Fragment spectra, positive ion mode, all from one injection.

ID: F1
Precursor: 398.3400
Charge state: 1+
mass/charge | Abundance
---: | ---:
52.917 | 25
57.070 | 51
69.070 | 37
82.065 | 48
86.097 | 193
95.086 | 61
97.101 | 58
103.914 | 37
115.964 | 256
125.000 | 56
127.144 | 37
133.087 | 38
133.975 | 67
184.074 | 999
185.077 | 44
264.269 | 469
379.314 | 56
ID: By mass alone: 97.101 C7H13+, 95.086 C7H11+, 86.097 C5H12N+, 57.070 C4H9+. Elutes at 8.7 min.

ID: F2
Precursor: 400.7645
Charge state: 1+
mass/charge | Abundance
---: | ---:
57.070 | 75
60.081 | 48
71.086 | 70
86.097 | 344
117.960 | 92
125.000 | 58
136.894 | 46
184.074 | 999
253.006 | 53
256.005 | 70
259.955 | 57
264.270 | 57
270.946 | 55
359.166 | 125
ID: By mass alone: 86.097 C5H12N+, 71.086 C5H11+, 57.070 C4H9+. Elutes at 8.7 min.

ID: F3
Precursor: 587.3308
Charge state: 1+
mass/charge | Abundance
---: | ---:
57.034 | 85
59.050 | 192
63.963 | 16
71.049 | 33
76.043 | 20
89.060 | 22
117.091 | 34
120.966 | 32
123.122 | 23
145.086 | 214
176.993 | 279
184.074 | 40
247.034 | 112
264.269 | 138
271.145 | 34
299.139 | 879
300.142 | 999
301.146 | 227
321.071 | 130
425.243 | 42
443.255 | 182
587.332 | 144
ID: Tentative composition C28H53NaO9P+. Another ion of the same compound would help confirm this. Elutes at 8.8 min.
Fragment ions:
- 57.034 C3H5O+
- 59.050 C3H7O+
- 145.086 C7H13O3+
- 176.993 C3H7NaO5P+
- 247.034 C7H13NaO6P+
- 299.139 C13H25NaO4P+
- 425.243 C21H39NaO5P+ (C7H14O4 lost)
- 587.332 precursor

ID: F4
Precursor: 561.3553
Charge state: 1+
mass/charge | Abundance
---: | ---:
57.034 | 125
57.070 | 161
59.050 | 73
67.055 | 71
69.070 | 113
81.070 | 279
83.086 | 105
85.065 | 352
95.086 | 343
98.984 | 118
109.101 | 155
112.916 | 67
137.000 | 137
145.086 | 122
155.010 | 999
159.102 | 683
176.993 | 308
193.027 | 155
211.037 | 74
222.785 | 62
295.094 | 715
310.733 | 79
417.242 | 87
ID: By mass alone: 159.102 C8H15O3+, 109.101 C8H13+, 95.086 C7H11+, 85.065 C5H9O+, 83.086 C6H11+, 81.070 C6H9+, 69.070 C5H9+, 67.055 C5H7+, 59.050 C3H7O+, 57.070 C4H9+, 57.034 C3H5O+. Ranked ion formulas (unconfirmed): C29H54O8P+ (91% of fragment height). Elutes at 8.8 min.

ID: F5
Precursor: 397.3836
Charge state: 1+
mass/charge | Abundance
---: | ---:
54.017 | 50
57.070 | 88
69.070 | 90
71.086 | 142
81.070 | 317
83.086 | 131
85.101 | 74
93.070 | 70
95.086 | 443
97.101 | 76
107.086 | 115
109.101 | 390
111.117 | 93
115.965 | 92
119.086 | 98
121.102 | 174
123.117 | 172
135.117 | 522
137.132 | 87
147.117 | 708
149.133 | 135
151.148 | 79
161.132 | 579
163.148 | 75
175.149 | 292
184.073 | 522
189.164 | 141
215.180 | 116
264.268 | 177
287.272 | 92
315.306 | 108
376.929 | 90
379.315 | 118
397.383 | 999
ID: By mass alone: 163.148 C12H19+, 161.132 C12H17+, 151.148 C11H19+, 149.133 C11H17+, 147.117 C11H15+, 137.132 C10H17+, 135.117 C10H15+, 123.117 C9H15+, 121.102 C9H13+, 119.086 C9H11+, 111.117 C8H15+, 109.101 C8H13+, 107.086 C8H11+, 97.101 C7H13+, 95.086 C7H11+, 93.070 C7H9+, 85.101 C6H13+, 83.086 C6H11+, 81.070 C6H9+, 71.086 C5H11+, 69.070 C5H9+, 57.070 C4H9+. Elutes at 8.9 min.

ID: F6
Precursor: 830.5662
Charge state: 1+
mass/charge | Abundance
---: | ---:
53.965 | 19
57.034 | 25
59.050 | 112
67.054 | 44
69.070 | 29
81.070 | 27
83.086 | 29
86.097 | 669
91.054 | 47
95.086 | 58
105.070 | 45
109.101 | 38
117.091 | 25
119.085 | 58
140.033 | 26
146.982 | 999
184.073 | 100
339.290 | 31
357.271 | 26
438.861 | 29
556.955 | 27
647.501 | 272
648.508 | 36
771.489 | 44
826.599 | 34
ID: C46H82NNaO8P+; most likely C46H82NO8P as [M+Na]+. No structure assigned. Class: Glycerophospholipids. Elutes at 9.0 min.
Fragment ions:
- 59.050 C3H7O+
- 67.054 C5H7+
- 86.097 C5H12N+
- 91.054 C7H7+
- 95.086 C7H11+
- 105.070 C8H9+
- 119.085 C9H11+
- 146.982 C2H5NaO4P+

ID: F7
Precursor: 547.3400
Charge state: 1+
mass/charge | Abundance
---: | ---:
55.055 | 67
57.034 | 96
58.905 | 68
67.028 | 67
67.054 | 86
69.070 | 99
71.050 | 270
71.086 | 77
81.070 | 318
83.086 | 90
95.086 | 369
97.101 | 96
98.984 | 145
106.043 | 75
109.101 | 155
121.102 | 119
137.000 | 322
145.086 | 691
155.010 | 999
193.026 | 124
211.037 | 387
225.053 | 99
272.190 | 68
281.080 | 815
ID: Tentative composition C28H52O8P+. Elutes at 9.0 min.
Fragment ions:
- 55.055 C4H7+
- 57.034 C3H5O+
- 67.054 C5H7+
- 69.070 C5H9+
- 71.050 C4H7O+
- 71.086 C5H11+
- 81.070 C6H9+
- 83.086 C6H11+
- 95.086 C7H11+
- 97.101 C7H13+
- 98.984 H4O4P+
- 109.101 C8H13+
- 121.102 C9H13+
- 137.000 C3H6O4P+
- 145.086 C7H13O3+
- 155.010 C3H8O5P+
- 193.026 C6H10O5P+
- 211.037 C6H12O6P+
- 225.053 C7H14O6P+
- 281.080 C10H18O7P+

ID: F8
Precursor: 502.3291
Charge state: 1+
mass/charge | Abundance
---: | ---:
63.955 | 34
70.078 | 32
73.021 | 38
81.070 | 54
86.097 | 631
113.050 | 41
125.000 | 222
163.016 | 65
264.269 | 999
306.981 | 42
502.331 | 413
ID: Ranked ion formulas (unconfirmed): C26H49NO6P+ (84% of fragment height). If right, neutral C26H48NO6P, [M+H]+. Under C26H49NO6P+: main product ions: 264.269 C18H34N+, 163.016 C5H8O4P+, 125.000 C2H6O4P+, 86.097 C5H12N+, 81.070 C6H9+. Elutes at 9.1 min.

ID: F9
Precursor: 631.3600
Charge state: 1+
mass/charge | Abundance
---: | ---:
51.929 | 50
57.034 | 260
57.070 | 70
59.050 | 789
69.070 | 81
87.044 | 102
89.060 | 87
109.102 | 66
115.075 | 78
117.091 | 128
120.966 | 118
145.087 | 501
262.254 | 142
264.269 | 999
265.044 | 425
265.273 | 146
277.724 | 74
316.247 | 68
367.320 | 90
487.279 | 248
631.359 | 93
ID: By mass alone: 145.087 C7H13O3+, 117.091 C6H13O2+, 109.102 C8H13+, 89.060 C4H9O2+, 87.044 C4H7O2+, 69.070 C5H9+, 59.050 C3H7O+, 57.070 C4H9+, 57.034 C3H5O+. Elutes at 9.2 min.

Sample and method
Species: Mus musculus
Instrument: Q Exactive
Study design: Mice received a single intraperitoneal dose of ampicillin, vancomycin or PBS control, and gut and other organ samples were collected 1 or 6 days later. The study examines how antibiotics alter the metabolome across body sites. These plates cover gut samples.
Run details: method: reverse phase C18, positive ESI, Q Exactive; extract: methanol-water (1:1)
Study: ABX 3D Mouse Plates 1-16
MassIVE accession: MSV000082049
